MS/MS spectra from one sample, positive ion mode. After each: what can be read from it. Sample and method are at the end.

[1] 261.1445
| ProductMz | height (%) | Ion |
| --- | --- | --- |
| 245.1218 | 21 |  |
| 244.1348 | 4 |  |
| 202.0866 | 3 |  |
| 199.1160 | 18 |  |
| 185.1003 | 10 |  |
| 157.1055 | 3 |  |
| 149.1074 | 8 | C9H13N2+ loss of C2H8O5 |
| 145.0689 | 24 |  |
| 144.1020 | 5 | C7H14NO2+ loss of C4H7NO3 |
| 144.0656 | 22 | C6H10NO3+ loss of C5H11NO2 |
| 119.0895 | 40 |  |
| 118.0862 | 52 | C5H12NO2+ loss of C6H9NO3 |
| 117.0738 | 4 |  |
| 116.0705 | 6 | C5H10NO2+ loss of C6H11NO3 |
| 114.0913 | 5 | C6H12NO+ loss of C5H9NO4 |
| 100.0755 | 5 | C5H10NO+ loss of C6H11NO4 |
| 88.0391 | 7 | C3H6NO2+ loss of C8H15NO3 |
| 86.0598 | 4 |  |
| 85.0475 | 37 |  |
| 84.0442 | 75 | C4H6NO+ loss of C7H15NO4 |
| 73.0839 | 49 |  |
| 72.0806 | 100 | C4H10N+ loss of C7H11NO5 |
| 70.0649 | 9 | C4H8N+ loss of C7H13NO5 |
| 56.0494 | 3 |  |
| 55.0541 | 5 | C4H7+ |
-> Ion C11H21N2O5+, likely [M+H]+ of C11H20N2O5; structure open. Retention time: 122 s.

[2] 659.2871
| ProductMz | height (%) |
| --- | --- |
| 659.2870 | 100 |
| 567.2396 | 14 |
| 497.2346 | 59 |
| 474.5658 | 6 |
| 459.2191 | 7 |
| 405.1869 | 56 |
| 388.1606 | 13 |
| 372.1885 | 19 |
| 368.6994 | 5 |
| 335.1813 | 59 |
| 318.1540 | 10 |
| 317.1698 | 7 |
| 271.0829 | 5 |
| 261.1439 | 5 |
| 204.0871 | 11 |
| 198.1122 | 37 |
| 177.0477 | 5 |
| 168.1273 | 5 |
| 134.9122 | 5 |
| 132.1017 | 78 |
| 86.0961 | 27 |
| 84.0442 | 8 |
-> Losses from the precursor: C12H20O10 to 335.1813. Fragments with one fitting formula: 132.1017 C6H14NO2+, 86.0961 C5H12N+, 84.0442 C4H6NO+. No confident formula. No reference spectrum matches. Retention time: 122 s.

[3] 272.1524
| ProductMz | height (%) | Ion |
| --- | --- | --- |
| 272.1509 | 50 | C13H23ClN3O+ (precursor) |
| 254.1742 | 6 |  |
| 236.1759 | 21 | C13H22N3O+ loss of HCl |
| 226.1440 | 4 |  |
| 225.1210 | 5 |  |
| 214.1076 | 6 |  |
| 212.1281 | 6 |  |
| 201.0787 | 100 | C9H14ClN2O+ loss of C4H9N |
| 197.9976 | 4 |  |
| 165.1017 | 9 | C9H13N2O+ loss of C4H10ClN |
| 153.0545 | 5 |  |
| 136.0389 | 5 |  |
| 117.1259 | 4 |  |
| 115.1234 | 4 | C6H15N2+ loss of C7H8ClNO |
| 111.0438 | 5 |  |
| 109.0645 | 5 | C7H9O+ loss of C6H14ClN3 |
| 105.0778 | 4 |  |
| 100.0395 | 6 |  |
| 98.0599 | 6 | C5H8NO+ loss of C8H15ClN2 |
| 95.0854 | 6 | C7H11+ loss of C6H12ClN3O |
| 84.0806 | 10 | C5H10N+ loss of C8H13ClN2O |
| 74.8942 | 4 |  |
| 72.0805 | 51 | C4H10N+ |
| 70.0650 | 9 | C4H8N+ |
| 57.0256 | 4 |  |
| 56.9730 | 4 |  |
-> Ion C13H23ClN3O+, likely [M+H]+ of C13H22ClN3O; structure open. Retention time: 122 s.

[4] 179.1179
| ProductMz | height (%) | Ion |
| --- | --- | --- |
| 179.1177 | 100 | C10H15N2O+ (precursor) |
| 162.0912 | 5 | C10H12NO+ loss of NH3 |
| 161.1073 | 3 | C10H13N2+ loss of H2O |
| 161.0960 | 6 |  |
| 161.0709 | 5 |  |
| 155.9747 | 5 |  |
| 151.1118 | 3 |  |
| 137.0709 | 4 | C7H9N2O+ loss of C3H6 |
| 136.0629 | 4 | C7H8N2O+• |
| 134.0964 | 3 | C9H12N+ loss of CH3NO |
| 133.1010 | 10 |  |
| 133.0759 | 4 | C8H9N2+ loss of C2H6O |
| 133.0646 | 3 | C9H9O+ loss of CH6N2 |
| 132.9587 | 3 |  |
| 127.9797 | 6 |  |
| 119.0853 | 5 | C9H11+ loss of CH4N2O |
| 114.9712 | 9 |  |
| 109.0646 | 4 | C7H9O+ loss of C3H6N2 |
| 108.0679 | 4 | C6H8N2+• |
| 107.0852 | 3 | C8H11+ loss of C2H4N2O |
| 105.0696 | 10 | C8H9+ loss of C2H6N2O |
| 95.0853 | 4 | C7H11+ loss of C3H4N2O |
| 95.0489 | 3 | C6H7O+ loss of C4H8N2 |
| 93.0696 | 4 | C7H9+ loss of C3H6N2O |
| 91.0540 | 7 | C7H7+ loss of C3H8N2O |
| 81.0696 | 4 | C6H9+ loss of C4H6N2O |
| 79.0539 | 4 | C6H7+ loss of C4H8N2O |
| 55.9342 | 5 |  |
-> Ion formula C10H15N2O+; adduct and structure open. Retention time: 128 s.

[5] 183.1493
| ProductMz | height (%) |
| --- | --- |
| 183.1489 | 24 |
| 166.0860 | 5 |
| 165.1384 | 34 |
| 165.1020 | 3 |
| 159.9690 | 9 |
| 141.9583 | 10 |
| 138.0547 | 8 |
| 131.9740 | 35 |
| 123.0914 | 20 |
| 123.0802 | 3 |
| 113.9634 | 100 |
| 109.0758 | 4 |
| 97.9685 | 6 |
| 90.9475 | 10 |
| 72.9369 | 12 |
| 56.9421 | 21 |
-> Ion formula probably C10H19N2O+. Much of the strong signal is not assigned to this ion. Retention time: 132 s.

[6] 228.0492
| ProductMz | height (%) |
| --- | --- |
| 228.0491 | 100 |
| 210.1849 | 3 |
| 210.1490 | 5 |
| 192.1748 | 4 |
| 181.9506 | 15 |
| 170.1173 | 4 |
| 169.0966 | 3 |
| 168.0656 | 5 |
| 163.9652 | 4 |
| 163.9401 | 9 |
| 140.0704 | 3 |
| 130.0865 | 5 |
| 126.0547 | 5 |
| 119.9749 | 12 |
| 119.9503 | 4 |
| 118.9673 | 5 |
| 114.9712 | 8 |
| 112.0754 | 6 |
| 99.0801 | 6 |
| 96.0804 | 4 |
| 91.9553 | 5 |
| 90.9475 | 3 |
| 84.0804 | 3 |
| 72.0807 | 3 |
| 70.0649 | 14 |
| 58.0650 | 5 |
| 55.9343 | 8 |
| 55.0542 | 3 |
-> Ion formula C8H7N5NaO2+; adduct and structure open. This ion alone may not settle the call. Retention time: 133 s.

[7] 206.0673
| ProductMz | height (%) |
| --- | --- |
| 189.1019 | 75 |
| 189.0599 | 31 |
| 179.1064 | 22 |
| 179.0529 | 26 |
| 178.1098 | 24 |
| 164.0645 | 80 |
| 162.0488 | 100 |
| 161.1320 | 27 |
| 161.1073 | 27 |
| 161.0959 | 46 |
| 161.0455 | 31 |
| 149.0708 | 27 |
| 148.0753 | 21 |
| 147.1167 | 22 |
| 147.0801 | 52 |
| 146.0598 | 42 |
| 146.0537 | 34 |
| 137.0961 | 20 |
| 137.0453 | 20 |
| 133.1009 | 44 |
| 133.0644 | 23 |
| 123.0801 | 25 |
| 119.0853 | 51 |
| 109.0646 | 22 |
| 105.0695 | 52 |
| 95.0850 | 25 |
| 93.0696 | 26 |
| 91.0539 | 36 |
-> Ion formula C8H8N5O2+; adduct and structure open. This scan alone may not settle the call. Much of the strong signal is not assigned to this ion. Retention time: 133 s.

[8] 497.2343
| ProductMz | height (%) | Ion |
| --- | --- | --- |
| 497.2332 | 66 | C20H37N2O12+ (precursor) |
| 479.2238 | 4 |  |
| 405.1864 | 14 | C17H29N2O9+ loss of C3H8O3 |
| 335.1809 | 100 | C14H27N2O7+ loss of C6H10O5 |
| 318.1544 | 17 | C14H24NO7+ loss of C6H13NO5 |
| 317.1704 | 12 | C14H25N2O6+ loss of C6H12O6 |
| 276.1440 | 3 |  |
| 272.1490 | 4 |  |
| 206.1386 | 11 | C9H20NO4+ |
| 204.0866 | 11 | C8H14NO5+ |
| 198.1123 | 23 | C10H16NO3+ |
| 188.1279 | 4 | C9H18NO3+ |
| 186.0760 | 6 | C8H12NO4+ |
| 132.1018 | 40 | C6H14NO2+ |
| 103.0389 | 6 | C4H7O3+ |
| 86.0963 | 48 | C5H12N+ |
| 85.0283 | 3 |  |
| 84.0443 | 6 | C4H6NO+ |
| 72.0806 | 4 |  |
-> Ion C20H37N2O12+, likely [M+H]+ of C20H36N2O12; structure open. Retention time: 134 s.

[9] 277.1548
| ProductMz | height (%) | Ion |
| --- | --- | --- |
| 277.1548 | 100 | C15H21N2O3+ (precursor) |
| 259.1445 | 5 | C15H19N2O2+ loss of H2O |
| 259.1090 | 7 |  |
| 259.0710 | 17 |  |
| 253.8805 | 20 |  |
| 235.8692 | 6 |  |
| 231.1493 | 15 | C14H19N2O+ loss of CH2O2 |
| 231.1380 | 8 |  |
| 231.1128 | 23 | C13H15N2O2+ loss of C2H6O |
| 231.1010 | 7 | C14H15O3+ loss of CH6N2 |
| 217.1222 | 5 | C14H17O2+ loss of CH4N2O |
| 217.0965 | 6 | C12H13N2O2+ loss of C3H8O |
| 217.0860 | 6 | C13H13O3+ loss of C2H8N2 |
| 191.8799 | 12 |  |
| 189.0909 | 7 | C12H13O2+ loss of C3H8N2O |
| 173.8694 | 9 |  |
| 171.1167 | 8 | C13H15+ loss of C2H6N2O3 |
| 171.0800 | 5 | C12H11O+ loss of C3H10N2O2 |
| 163.8851 | 14 |  |
| 163.0751 | 10 | C10H11O2+ loss of C5H10N2O |
| 161.0956 | 7 | C11H13O+ loss of C4H8N2O2 |
| 157.1008 | 6 | C12H13+ loss of C3H8N2O3 |
| 131.0852 | 6 | C10H11+ loss of C5H10N2O3 |
| 109.0645 | 7 | C7H9O+ loss of C8H12N2O2 |
| 107.0853 | 6 | C8H11+ loss of C7H10N2O3 |
| 98.0835 | 12 |  |
| 91.0540 | 5 | C7H7+ loss of C8H14N2O3 |
| 83.0488 | 6 | C5H7O+ loss of C10H14N2O2 |
-> Ion formula probably C15H21N2O3+. Retention time: 134 s.

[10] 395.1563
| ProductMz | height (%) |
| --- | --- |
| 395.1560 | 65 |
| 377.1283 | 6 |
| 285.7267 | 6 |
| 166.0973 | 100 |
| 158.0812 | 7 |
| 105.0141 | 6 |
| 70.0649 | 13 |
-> Fragments with one fitting formula: 166.0973 C8H12N3O+, 158.0812 C7H12NO3+, 70.0649 C4H8N+. Formula candidates: C17H23N4O7+ 0.28. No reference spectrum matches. Retention time: 135 s.

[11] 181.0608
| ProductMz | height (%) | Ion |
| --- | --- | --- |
| 181.0606 | 55 | C8H9N2O3+ (precursor) |
| 164.1069 | 27 |  |
| 164.0898 | 32 |  |
| 163.1229 | 6 |  |
| 163.1115 | 8 |  |
| 163.0864 | 9 |  |
| 163.0751 | 10 |  |
| 163.0582 | 8 |  |
| 154.0497 | 71 | C7H8NO3+ loss of HCN |
| 153.1215 | 6 |  |
| 153.0657 | 100 | C7H9N2O2+ loss of CO |
| 139.0752 | 8 |  |
| 135.0803 | 16 |  |
| 135.0553 | 14 | C7H7N2O+ loss of CH2O2 |
| 129.9787 | 11 |  |
| 122.0598 | 33 | C7H8NO+ loss of CHNO2 |
| 121.1010 | 10 |  |
| 121.0645 | 12 |  |
| 116.9716 | 22 |  |
| 111.9681 | 36 |  |
| 110.0598 | 56 | C6H8NO+ loss of C2HNO2 |
| 107.0854 | 11 |  |
| 93.0697 | 16 | C7H9+ loss of CN2O3 |
| 91.0540 | 9 | C7H7+ loss of CH2N2O3 |
| 79.0540 | 9 | C6H7+ loss of C2H2N2O3 |
| 57.9347 | 6 |  |
| 55.0541 | 6 | C4H7+ loss of C4H2N2O3 |
| 54.9468 | 7 |  |
-> Ion C8H9N2O3+, likely [M+H]+ of C8H8N2O3; structure open. Retention time: 136 s.

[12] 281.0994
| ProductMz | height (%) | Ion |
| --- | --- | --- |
| 263.1396 | 6 |  |
| 258.0064 | 3 |  |
| 245.1286 | 9 |  |
| 227.1176 | 3 |  |
| 214.0162 | 8 |  |
| 165.0771 | 7 | C7H9N4O+ loss of C3H4N2O3 |
| 162.0410 | 57 | C6H4N5O+ loss of C4H9NO3 |
| 136.0617 | 100 | C5H6N5+ loss of C5H7NO4 |
| 123.0791 | 7 |  |
| 122.0712 | 5 | C6H8N3+ loss of C4H5N3O4 |
| 120.0653 | 6 | C4H10NO3+ loss of C6H3N5O |
-> [M+H]+ of C10H12N6O4; best candidate, uncertain: 3-hydroxy-2-(7H-purin-6-ylcarbamoylamino)butanoic acid, CC(O)C(NC(=O)Nc1ncnc2nc[nH]c12)C(=O)O. Retention time: 136 s.
Ranked candidates for C10H12N6O4 [M+H]+: 3-hydroxy-2-(7H-purin-6-ylcarbamoylamino)butanoic acid, CC(O)C(NC(=O)Nc1ncnc2nc[nH]c12)C(=O)O, p=0.62 | something else, p=0.38

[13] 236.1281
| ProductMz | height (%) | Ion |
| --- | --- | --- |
| 236.1279 | 100 | C13H18NO3+ (precursor) |
| 218.1537 | 13 |  |
| 218.1280 | 2 |  |
| 218.1174 | 16 | C13H16NO2+ loss of H2O |
| 213.0081 | 9 |  |
| 204.1015 | 3 | C12H14NO2+ loss of CH4O |
| 200.1068 | 3 | C13H14NO+ loss of 2 H2O |
| 190.1225 | 16 | C12H16NO+ loss of CH2O2 |
| 190.0858 | 3 | C11H12NO2+ loss of C2H6O |
| 177.0545 | 3 | C10H9O3+ loss of C3H9N |
| 176.1068 | 4 | C11H14NO+ loss of C2H4O2 |
| 176.0710 | 3 | C10H10NO2+ loss of C3H8O |
| 167.1178 | 4 |  |
| 166.0861 | 3 | C9H12NO2+ loss of C4H6O |
| 162.0914 | 3 | C10H12NO+ loss of C3H6O2 |
| 158.0965 | 3 | C11H12N+ loss of C2H6O3 |
| 152.1068 | 9 | C9H14NO+ loss of C4H4O2 |
| 150.1108 | 2 |  |
| 148.0755 | 4 | C9H10NO+ loss of C4H8O2 |
| 146.0962 | 3 | C10H12N+ loss of C3H6O3 |
| 138.0547 | 3 | C7H8NO2+ loss of C6H10O |
| 134.0963 | 2 | C9H12N+ loss of C4H6O3 |
| 124.0756 | 3 | C7H10NO+ loss of C6H8O2 |
| 122.0962 | 4 | C8H12N+ loss of C5H6O3 |
| 122.0597 | 3 | C7H8NO+ loss of C6H10O2 |
| 120.0805 | 2 | C8H10N+ loss of C5H8O3 |
| 110.0598 | 11 | C6H8NO+ loss of C7H10O2 |
| 58.0650 | 3 | C3H8N+ loss of C10H10O3 |
-> Ion C13H18NO3+, likely [M+H]+ of C13H17NO3; structure open. Retention time: 136 s.

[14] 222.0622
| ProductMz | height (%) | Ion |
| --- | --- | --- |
| 222.0620 | 56 | C8H8N5O3+ (precursor) |
| 208.0463 | 90 | C7H6N5O3+ loss of CH2 |
| 204.1381 | 12 |  |
| 204.1017 | 5 |  |
| 194.1175 | 8 |  |
| 181.0354 | 6 | C6H5N4O3+ loss of C2H3N |
| 180.0514 | 100 | C6H6N5O2+ loss of C2H2O |
| 178.1225 | 7 |  |
| 176.1432 | 18 |  |
| 176.1068 | 5 |  |
| 163.0753 | 4 |  |
| 163.0389 | 4 |  |
| 162.0912 | 4 |  |
| 162.0409 | 14 | C6H4N5O+ loss of C2H4O2 |
| 158.0963 | 5 |  |
| 135.0439 | 6 |  |
| 135.0301 | 9 | C5H3N4O+ loss of C3H5NO2 |
| 134.0460 | 5 | C5H4N5+ loss of C3H4O3 |
| 120.0190 | 5 |  |
| 119.0490 | 7 |  |
| 107.0350 | 4 | C4H3N4+ loss of C4H5NO3 |
| 91.0541 | 4 |  |
| 58.0650 | 9 |  |
-> [M+H]+ of C8H7N5O3; a weak lead is COC(=O)c1cnc2nc(N)[nH]c(=O)c2n1 or something close to it. Retention time: 139 s.
Ranked candidates for C8H7N5O3 [M+H]+: COC(=O)c1cnc2nc(N)[nH]c(=O)c2n1, p=0.33 | something else, p=0.67

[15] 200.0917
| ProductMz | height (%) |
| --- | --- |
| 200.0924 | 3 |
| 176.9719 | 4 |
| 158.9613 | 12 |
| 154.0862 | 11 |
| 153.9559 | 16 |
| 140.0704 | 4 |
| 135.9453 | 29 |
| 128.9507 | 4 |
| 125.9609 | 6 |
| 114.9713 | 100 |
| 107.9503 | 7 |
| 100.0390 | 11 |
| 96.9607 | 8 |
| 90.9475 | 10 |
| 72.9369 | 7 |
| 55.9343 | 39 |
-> Ion formula probably C9H14NO4+. The call may need more than this one scan. Much of the strong signal is not assigned to this ion. Retention time: 139 s.

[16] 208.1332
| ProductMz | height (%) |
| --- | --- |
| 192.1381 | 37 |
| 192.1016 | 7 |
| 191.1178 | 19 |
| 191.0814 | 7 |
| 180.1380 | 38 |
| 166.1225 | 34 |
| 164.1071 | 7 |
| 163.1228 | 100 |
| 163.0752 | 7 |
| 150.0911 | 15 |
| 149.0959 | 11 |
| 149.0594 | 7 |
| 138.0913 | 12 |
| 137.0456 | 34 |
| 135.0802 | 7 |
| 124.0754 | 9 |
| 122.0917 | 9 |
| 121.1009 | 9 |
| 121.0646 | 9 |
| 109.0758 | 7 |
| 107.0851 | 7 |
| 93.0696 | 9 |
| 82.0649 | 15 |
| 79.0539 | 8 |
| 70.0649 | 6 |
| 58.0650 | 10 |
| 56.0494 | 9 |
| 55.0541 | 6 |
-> Ion formula probably C12H18NO2+. Retention time: 140 s.

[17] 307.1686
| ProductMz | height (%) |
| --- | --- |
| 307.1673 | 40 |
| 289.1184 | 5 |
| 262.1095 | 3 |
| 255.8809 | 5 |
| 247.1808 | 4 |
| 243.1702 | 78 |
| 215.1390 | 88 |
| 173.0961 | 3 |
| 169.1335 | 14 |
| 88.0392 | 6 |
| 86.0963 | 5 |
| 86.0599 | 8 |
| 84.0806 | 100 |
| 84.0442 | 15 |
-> Formula candidates: C13H27N2O4S+ 0.86. If right, neutral C13H26N2O4S, [M+H]+. Under C13H27N2O4S+: fragments: 243.1702 C12H23N2O3+, 215.1390 C10H19N2O3+, 169.1335 C9H17N2O+, 88.0392 C3H6NO2+, 86.0963 C5H12N+, 86.0599 C4H8NO+, 84.0806 C5H10N+, 84.0442 C4H6NO+. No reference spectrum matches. Retention time: 140 s.

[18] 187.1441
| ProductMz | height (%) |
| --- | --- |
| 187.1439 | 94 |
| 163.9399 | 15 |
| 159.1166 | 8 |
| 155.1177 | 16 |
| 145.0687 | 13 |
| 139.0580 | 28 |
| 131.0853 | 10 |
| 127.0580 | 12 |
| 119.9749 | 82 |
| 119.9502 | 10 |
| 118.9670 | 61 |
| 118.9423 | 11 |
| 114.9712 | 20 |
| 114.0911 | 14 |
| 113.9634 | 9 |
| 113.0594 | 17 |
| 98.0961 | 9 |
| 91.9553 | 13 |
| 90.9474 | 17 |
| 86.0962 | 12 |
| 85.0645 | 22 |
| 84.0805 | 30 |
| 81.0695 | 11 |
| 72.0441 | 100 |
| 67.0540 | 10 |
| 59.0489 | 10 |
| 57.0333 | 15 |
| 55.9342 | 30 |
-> Ion formula probably C9H19N2O2+. Retention time: 141 s.

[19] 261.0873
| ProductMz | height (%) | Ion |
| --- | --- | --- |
| 244.1177 | 12 |  |
| 198.1122 | 17 |  |
| 170.1173 | 4 |  |
| 132.1017 | 49 | C6H14NO2+ loss of C2H4NNaO2S |
| 130.0497 | 16 | C5H8NO3+ loss of C3H10NNaOS |
| 86.0962 | 100 | C5H12N+ loss of C3H6NNaO4S |
| 84.0441 | 44 | C4H6NO+ loss of C4H12NNaO3S |
| 69.0696 | 4 | C5H9+ loss of C3H9N2NaO4S |
-> Likely 4-(2-Hydroxyethyl)-1-piperazineethanesulfonic acid, O=S(=O)(O)CCN1CCN(CCO)CC1 (C8H18N2O4S, [M+Na]+). Retention time: 145 s.
Ranked candidates for C8H18N2O4S [M+Na]+: 4-(2-Hydroxyethyl)-1-piperazineethanesulfonic acid, O=S(=O)(O)CCN1CCN(CCO)CC1, p=0.73 | something else, p=0.27

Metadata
Mass spectrometer: Orbitrap Fusion Lumos
Study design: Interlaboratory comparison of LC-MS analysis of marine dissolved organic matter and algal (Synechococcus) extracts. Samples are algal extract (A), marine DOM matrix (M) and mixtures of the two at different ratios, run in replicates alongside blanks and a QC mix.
Material: algal extract
Method: positive mode, MS2, Orbitrap Fusion Lumos
Project: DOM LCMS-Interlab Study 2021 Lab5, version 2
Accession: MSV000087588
